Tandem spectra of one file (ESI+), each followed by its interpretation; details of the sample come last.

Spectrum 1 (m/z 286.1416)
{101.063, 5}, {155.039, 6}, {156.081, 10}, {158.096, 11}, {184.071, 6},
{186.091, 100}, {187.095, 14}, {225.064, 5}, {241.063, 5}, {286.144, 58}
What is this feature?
Best ion formula, uncertain: C17H20NO3+. RT 2.5 min.
Fragment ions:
- 286.144 C17H20NO3+ (precursor)
- 186.091 C12H12NO+ (loss of C5H8O2)
- 158.096 C11H12N+ (loss of C6H8O3)
- 156.081 C11H10N+ (loss of C6H10O3)

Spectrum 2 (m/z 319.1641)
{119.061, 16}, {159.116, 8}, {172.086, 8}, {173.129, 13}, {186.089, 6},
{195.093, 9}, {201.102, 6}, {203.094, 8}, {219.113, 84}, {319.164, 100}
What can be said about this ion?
Likely formula C17H22N2O4 ([M+H]+, ion C17H23N2O4+). RT 2.6 min.
Fragment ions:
- 319.164 C17H23N2O4+ (precursor)
- 219.113 C12H15N2O2+ (loss of C5H8O2)
- 201.102 C12H13N2O+ (loss of C5H10O3)
- 173.129 C8H17N2O2+ (loss of C9H6O2)
- 119.061 C7H7N2+

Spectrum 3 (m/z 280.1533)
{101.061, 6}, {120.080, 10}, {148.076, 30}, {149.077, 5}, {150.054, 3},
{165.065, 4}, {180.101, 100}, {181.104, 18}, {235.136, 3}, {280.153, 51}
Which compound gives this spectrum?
The ion is C15H22NO4+. A better scan would help confirm this. RT 2.5 min.
Fragment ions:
- 280.153 C15H22NO4+ (precursor)
- 180.101 C10H14NO2+ (loss of C5H8O2)
- 148.076 C9H10NO+ (loss of C6H12O3)
- 120.080 C8H10N+ (loss of C7H12O4)

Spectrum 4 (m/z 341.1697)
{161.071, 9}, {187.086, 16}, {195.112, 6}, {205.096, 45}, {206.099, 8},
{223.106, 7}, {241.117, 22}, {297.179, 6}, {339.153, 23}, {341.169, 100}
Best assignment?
Likely formula C16H24N2O6 ([M+H]+, ion C16H25N2O6+). RT 2.4 min.
Fragment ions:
- 341.169 C16H25N2O6+ (precursor)
- 297.179 C15H25N2O4+ (loss of CO2)
- 241.117 C11H17N2O4+ (loss of C5H8O2)
- 205.096 C11H13N2O2+ (loss of C5H12O4)
- 195.112 C10H15N2O2+ (loss of C6H10O4)
- 187.086 C11H11N2O+ (loss of C5H14O5)
- 161.071 C9H9N2O+ (loss of C7H16O5)

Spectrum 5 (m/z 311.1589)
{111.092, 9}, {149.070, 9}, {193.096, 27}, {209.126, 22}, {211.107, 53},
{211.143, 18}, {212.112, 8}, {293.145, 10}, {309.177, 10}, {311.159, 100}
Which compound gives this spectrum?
Likely formula C15H22N2O5 ([M+H]+, ion C15H23N2O5+). A better scan would help confirm this. RT 2.6 min.
Fragment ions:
- 311.159 C15H23N2O5+ (precursor)
- 211.143 C11H19N2O2+ (loss of C4H4O3)
- 211.107 C10H15N2O3+ (loss of C5H8O2)
- 193.096 C10H13N2O2+ (loss of C5H10O3)
- 149.070 C8H9N2O+ (loss of C7H14O4)
- 111.092 C6H11N2+

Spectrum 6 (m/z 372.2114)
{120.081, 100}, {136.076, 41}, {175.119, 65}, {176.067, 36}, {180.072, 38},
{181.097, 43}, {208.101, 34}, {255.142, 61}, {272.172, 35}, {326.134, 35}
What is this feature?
Low-mass fragments fit 120.081 C8H10N+. Possible markers: 120.081 (phenylalanine immonium). RT 2.6 min.

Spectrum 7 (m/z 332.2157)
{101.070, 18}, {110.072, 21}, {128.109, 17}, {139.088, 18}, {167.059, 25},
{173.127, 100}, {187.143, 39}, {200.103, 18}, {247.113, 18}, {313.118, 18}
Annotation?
Best ion formula, uncertain: C15H30N3O5+. The call may need more than this one scan. RT 2.4 min.

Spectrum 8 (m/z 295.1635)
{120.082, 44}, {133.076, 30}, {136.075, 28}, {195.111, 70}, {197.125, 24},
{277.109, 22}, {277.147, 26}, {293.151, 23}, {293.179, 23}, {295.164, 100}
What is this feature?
Best ion formula, uncertain: C15H23N2O4+. A better scan would help confirm this. RT 2.5 min.

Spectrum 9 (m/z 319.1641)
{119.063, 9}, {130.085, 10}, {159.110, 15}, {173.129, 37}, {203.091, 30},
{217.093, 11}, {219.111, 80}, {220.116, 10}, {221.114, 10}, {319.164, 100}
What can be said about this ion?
Best ion formula, uncertain: C17H23N2O4+. RT 2.5 min.

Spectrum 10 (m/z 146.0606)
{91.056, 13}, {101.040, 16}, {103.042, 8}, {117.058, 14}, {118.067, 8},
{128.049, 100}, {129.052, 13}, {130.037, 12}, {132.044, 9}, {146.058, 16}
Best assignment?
Neutral losses: CH3NO to 101.040. Low-mass fragments fit 128.049 C9H6N+. RT 2.8 min.

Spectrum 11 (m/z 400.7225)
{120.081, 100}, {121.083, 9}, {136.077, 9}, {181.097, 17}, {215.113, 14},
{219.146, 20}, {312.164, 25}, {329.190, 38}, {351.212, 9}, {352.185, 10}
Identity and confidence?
Low-mass fragments fit 120.081 C8H10N+. Possible markers: 120.081 (phenylalanine immonium). RT 2.7 min.

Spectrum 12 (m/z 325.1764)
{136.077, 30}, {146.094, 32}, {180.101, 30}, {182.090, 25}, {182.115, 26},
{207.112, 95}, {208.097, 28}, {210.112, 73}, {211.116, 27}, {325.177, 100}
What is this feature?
Low-mass fragments fit 136.077 C8H10NO+. Possible markers: 136.077 (tyrosine immonium). RT 2.3 min.

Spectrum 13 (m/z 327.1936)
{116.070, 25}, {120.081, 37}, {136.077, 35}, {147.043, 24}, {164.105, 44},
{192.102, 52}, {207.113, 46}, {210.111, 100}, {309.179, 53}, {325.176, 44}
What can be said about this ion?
Low-mass fragments fit 120.081 C8H10N+, 116.070 C5H10NO2+. Possible markers: 120.081 (phenylalanine immonium). RT 2.7 min.

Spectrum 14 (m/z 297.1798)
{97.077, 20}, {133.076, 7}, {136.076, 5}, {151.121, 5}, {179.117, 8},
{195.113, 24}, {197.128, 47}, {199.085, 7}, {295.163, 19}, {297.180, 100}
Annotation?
Best ion formula, uncertain: C15H25N2O4+. A better scan would help confirm this. RT 2.2 min.
Fragment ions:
- 297.180 C15H25N2O4+ (precursor)
- 199.085 C9H13NO4+•
- 197.128 C10H17N2O2+ (loss of C5H8O2)
- 195.113 C10H15N2O2+ (loss of C5H10O2)
- 136.076 C8H10NO+ (loss of C7H15NO3)
- 133.076 C8H9N2+ (loss of C7H16O4)

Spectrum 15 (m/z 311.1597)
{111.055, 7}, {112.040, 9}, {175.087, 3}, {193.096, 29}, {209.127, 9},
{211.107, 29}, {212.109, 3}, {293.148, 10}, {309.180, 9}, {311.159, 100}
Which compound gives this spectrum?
Best ion formula, uncertain: C15H23N2O5+. RT 2.7 min.
Fragment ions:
- 311.159 C15H23N2O5+ (precursor)
- 293.148 C15H21N2O4+ (loss of H2O)
- 211.107 C10H15N2O3+ (loss of C5H8O2)
- 193.096 C10H13N2O2+ (loss of C5H10O3)
- 175.087 C10H11N2O+ (loss of C5H12O4)
- 112.040 C5H6NO2+ (loss of C10H17NO3)
- 111.055 C5H7N2O+

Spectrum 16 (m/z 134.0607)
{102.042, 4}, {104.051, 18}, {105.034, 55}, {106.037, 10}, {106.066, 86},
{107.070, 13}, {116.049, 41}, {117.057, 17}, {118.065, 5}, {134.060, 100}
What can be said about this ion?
Neutral losses: CO to 106.066, CH2O to 104.051. Low-mass fragments fit 118.065 C8H8N+, 116.049 C8H6N+, 106.066 C7H8N+. RT 2.9 min.

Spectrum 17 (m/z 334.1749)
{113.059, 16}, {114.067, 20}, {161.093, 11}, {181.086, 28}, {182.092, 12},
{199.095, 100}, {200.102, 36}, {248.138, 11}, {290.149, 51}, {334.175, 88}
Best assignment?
Formula candidates: C17H24N3O4+, score 0.88. Top candidate: [M+H]+ of C17H23N3O4. Under C17H24N3O4+: main product ions: 290.149 C15H20N3O3+, 248.138 C13H18N3O2+, 200.102 C8H14N3O3+, 182.092 C8H12N3O2+, 181.086 C10H13O3+, 114.067 C4H8N3O+. RT 2.8 min.

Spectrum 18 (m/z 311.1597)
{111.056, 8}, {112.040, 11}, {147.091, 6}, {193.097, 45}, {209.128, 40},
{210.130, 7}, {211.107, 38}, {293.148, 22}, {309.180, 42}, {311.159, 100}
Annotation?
Best ion formula, uncertain: C15H23N2O5+. RT 2.7 min.
Fragment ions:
- 311.159 C15H23N2O5+ (precursor)
- 293.148 C15H21N2O4+ (loss of H2O)
- 211.107 C10H15N2O3+ (loss of C5H8O2)
- 209.128 C11H17N2O2+ (loss of C4H6O3)
- 193.097 C10H13N2O2+ (loss of C5H10O3)
- 147.091 C9H11N2+ (loss of C6H12O5)
- 112.040 C5H6NO2+ (loss of C10H17NO3)
- 111.056 C5H7N2O+

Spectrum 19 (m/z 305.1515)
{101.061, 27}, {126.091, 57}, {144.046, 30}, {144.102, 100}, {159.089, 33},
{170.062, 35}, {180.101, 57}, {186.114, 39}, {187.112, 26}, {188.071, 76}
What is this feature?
Formula candidates: C13H25N2O4S+, score 0.60. Top candidate: [M+H]+ of C13H24N2O4S. Under C13H25N2O4S+: fragments: 186.114 C9H16NO3+, 180.101 C10H14NO2+, 170.062 C8H12NOS+, 144.102 C7H14NO2+, 126.091 C7H12NO+, 101.061 C5H9O2+. RT 2.9 min.

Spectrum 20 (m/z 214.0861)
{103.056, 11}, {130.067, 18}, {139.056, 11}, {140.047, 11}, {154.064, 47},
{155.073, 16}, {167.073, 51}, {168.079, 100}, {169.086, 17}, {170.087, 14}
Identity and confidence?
Likely formula C13H11NO2 ([M+H]+, ion C13H12NO2+). RT 2.6 min.

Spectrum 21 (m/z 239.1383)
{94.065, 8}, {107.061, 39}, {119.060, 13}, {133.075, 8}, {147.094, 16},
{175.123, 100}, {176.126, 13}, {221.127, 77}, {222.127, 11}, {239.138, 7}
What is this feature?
Neutral losses: CH2O2 + H2O to 175.123. Low-mass fragments fit 119.060 C7H7N2+, 94.065 C6H8N+. RT 2.3 min.

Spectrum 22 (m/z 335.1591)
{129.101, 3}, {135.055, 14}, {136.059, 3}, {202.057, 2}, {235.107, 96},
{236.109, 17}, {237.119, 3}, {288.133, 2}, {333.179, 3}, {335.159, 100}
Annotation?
Likely formula C17H22N2O5 ([M+H]+, ion C17H23N2O5+). A better scan would help confirm this. RT 2.9 min.
Fragment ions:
- 335.159 C17H23N2O5+ (precursor)
- 235.107 C12H15N2O3+ (loss of C5H8O2)
- 135.055 C7H7N2O+

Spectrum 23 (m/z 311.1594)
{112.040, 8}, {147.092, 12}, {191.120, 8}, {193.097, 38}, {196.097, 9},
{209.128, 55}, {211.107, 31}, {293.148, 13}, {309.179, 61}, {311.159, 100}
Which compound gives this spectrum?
Best ion formula, uncertain: C15H23N2O5+. A better scan would help confirm this. RT 2.8 min.
Fragment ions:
- 311.159 C15H23N2O5+ (precursor)
- 211.107 C10H15N2O3+ (loss of C5H8O2)
- 209.128 C11H17N2O2+ (loss of C4H6O3)
- 196.097 C10H14NO3+ (loss of C5H9NO2)
- 193.097 C10H13N2O2+ (loss of C5H10O3)
- 147.092 C9H11N2+ (loss of C6H12O5)
- 112.040 C5H6NO2+ (loss of C10H17NO3)

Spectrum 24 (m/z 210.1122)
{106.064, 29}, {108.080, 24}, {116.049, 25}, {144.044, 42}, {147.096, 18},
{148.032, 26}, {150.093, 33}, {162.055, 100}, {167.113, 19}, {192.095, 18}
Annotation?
Likely formula C11H15NO3 ([M+H]+, ion C11H16NO3+). Much of the strong signal is not assigned to this ion. RT 2.2 min.

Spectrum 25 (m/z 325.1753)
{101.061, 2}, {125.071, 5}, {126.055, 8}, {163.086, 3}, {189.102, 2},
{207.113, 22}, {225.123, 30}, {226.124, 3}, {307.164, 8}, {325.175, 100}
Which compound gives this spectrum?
Best ion formula, uncertain: C16H25N2O5+. A better scan would help confirm this. RT 2.9 min.
Fragment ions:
- 325.175 C16H25N2O5+ (precursor)
- 307.164 C16H23N2O4+ (loss of H2O)
- 225.123 C11H17N2O3+ (loss of C5H8O2)
- 207.113 C11H15N2O2+ (loss of C5H10O3)
- 189.102 C11H13N2O+ (loss of C5H12O4)
- 126.055 C6H8NO2+ (loss of C10H17NO3)
- 125.071 C6H9N2O+
- 101.061 C5H9O2+

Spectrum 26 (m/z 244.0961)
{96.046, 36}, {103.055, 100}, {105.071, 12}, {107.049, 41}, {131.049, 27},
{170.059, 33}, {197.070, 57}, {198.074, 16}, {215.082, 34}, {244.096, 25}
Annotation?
Likely formula C14H13NO3 ([M+H]+, ion C14H14NO3+). RT 2.6 min.
Fragment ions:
- 244.096 C14H14NO3+ (precursor)
- 170.059 C11H8NO+ (loss of C3H6O2)
- 131.049 C9H7O+ (loss of C5H7NO2)
- 107.049 C7H7O+ (loss of C7H7NO2)
- 105.071 C8H9+ (loss of C6H5NO3)
- 103.055 C8H7+ (loss of C6H7NO3)
Ranked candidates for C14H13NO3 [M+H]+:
- 4-(ethoxymethylene)-2-styryloxazol-5-one, CCOC=C1N=C(C=Cc2ccccc2)OC1=O (8%)
- 1-(3-hydroxy-3,4-dihydro-2H-chromen-4-yl)pyridin-2-one, O=c1ccccn1C1c2ccccc2OCC1O (5%)
- something else (87%)

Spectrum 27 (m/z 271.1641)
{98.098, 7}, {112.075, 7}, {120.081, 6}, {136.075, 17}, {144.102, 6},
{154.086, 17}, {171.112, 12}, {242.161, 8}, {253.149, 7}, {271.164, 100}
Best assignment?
Likely formula C13H22N2O4 ([M+H]+, ion C13H23N2O4+). A better scan would help confirm this. RT 2.4 min.
Fragment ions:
- 271.164 C13H23N2O4+ (precursor)
- 171.112 C8H15N2O2+ (loss of C5H8O2)
- 154.086 C8H12NO2+ (loss of C5H11NO2)
- 144.102 C7H14NO2+ (loss of C6H9NO2)
- 136.075 C8H10NO+ (loss of C5H13NO3)
- 120.081 C8H10N+ (loss of C5H13NO4)
- 112.075 C6H10NO+ (loss of C7H13NO3)

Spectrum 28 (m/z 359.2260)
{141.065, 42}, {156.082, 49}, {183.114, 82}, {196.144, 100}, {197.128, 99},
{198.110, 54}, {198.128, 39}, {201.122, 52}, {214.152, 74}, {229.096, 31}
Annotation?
Low-mass fragments fit 156.082 C11H10N+. RT 2.3 min.

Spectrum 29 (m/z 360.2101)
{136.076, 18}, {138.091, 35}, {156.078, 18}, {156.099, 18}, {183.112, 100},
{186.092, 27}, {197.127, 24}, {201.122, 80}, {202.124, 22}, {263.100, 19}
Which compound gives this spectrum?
Best ion formula, uncertain: C16H30N3O6+. The call may need more than this one scan. RT 2.4 min.
Fragment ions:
- 201.122 C9H17N2O3+ (loss of C7H13NO3)
- 186.092 C12H12NO+ (loss of C4H18N2O5)
- 183.112 C9H15N2O2+ (loss of C7H15NO4)
- 138.091 C8H12NO+
- 136.076 C8H10NO+

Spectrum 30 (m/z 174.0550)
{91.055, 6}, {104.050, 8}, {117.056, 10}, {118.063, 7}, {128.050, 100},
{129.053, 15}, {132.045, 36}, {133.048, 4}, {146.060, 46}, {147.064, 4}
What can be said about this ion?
Best ion formula, uncertain: C10H8NO2+. This ion alone may not settle the call. RT 2.8 min.
Fragment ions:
- 146.060 C9H8NO+ (loss of CO)
- 132.045 C8H6NO+ (loss of C2H2O)
- 128.050 C9H6N+ (loss of CH2O2)
- 104.050 C7H6N+ (loss of C3H2O2)

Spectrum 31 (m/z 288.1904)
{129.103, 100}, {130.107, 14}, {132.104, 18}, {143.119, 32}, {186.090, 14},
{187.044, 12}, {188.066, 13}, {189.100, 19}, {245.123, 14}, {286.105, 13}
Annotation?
Likely formula C13H25N3O4 ([M+H]+, ion C13H26N3O4+). RT 2.4 min.

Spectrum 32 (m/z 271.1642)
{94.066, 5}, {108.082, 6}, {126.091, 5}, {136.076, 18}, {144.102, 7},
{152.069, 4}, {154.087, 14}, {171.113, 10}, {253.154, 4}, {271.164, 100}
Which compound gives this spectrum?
Likely formula C13H22N2O4 ([M+H]+, ion C13H23N2O4+). RT 2.4 min.
Fragment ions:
- 271.164 C13H23N2O4+ (precursor)
- 253.154 C13H21N2O3+ (loss of H2O)
- 171.113 C8H15N2O2+ (loss of C5H8O2)
- 154.087 C8H12NO2+ (loss of C5H11NO2)
- 144.102 C7H14NO2+ (loss of C6H9NO2)
- 136.076 C8H10NO+ (loss of C5H13NO3)
- 126.091 C7H12NO+ (loss of C6H11NO3)
- 94.066 C6H8N+ (loss of C7H15NO4)
Ranked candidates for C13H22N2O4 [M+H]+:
- O=C(O)CCCCN=CCC=NCCCCC(=O)O (in silico) (10%)
- something else (90%)

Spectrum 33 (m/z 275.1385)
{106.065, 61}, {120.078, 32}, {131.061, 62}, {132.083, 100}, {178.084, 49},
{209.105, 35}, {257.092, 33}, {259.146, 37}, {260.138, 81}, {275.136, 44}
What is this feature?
Best ion formula, uncertain: C15H19N2O3+. A better scan would help confirm this. Much of the strong signal is not assigned to this ion. RT 2.7 min.

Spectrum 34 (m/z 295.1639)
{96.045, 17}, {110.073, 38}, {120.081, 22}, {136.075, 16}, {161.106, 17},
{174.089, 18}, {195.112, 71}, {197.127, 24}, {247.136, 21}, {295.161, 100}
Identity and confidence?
Low-mass fragments fit 120.081 C8H10N+. Possible markers: 120.081 (phenylalanine immonium). RT 2.4 min.

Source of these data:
Species: Homo sapiens
Acquired on: maXis
Preparation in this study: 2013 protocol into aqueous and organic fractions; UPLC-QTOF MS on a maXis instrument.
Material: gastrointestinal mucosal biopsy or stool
Method: aqueous extract, maXis
Project: Human dataset
Tags: Human, Gastrointestinal tract
